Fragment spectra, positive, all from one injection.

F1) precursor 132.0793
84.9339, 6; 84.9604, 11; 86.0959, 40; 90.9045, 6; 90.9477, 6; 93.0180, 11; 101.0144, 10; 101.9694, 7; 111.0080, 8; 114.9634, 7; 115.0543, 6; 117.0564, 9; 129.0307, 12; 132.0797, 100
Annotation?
Ion formula C9H10N+; adduct and structure open. A better scan would help confirm this. Observed at 2.8 min.

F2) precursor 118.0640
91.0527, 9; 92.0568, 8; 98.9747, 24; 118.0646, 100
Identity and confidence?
Tentative composition C8H8N+. Observed at 2.8 min.

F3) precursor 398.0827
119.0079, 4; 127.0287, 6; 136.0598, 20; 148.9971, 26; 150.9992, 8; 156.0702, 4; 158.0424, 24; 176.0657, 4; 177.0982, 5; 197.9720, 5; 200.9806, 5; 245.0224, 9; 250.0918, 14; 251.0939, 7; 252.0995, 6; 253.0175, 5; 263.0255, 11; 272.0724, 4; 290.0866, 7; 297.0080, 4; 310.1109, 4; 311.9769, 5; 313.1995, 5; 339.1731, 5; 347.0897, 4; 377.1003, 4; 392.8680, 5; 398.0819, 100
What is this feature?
Ion C12H18N5NaO7P+, likely [M+Na]+ of C12H18N5O7P; structure open. Observed at 3.0 min.
Structure candidates for C12H18N5O7P [M+Na]+, most likely first: CCOP(=O)(O)OCC1OC(n2cnc3c(N)ncnc32)C(O)C1O, p=30% | COP(=O)(OC)OCC1OC(n2cnc3c(N)ncnc32)C(O)C1O, p=17% | Nc1ncnc2c1ncn2C1OC(COCCP(=O)(O)O)C(O)C1O, p=5% | CCOC1C(O)C(COP(=O)(O)O)OC1n1cnc2c(N)ncnc21, p=5% | something else, p=43%
Peaks: 398.0819: precursor | 119.0079: C2H3N2O4+

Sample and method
Organism: Mus musculus
Acquired on: maXis
Health: autism spectrum disorder model
Dataset: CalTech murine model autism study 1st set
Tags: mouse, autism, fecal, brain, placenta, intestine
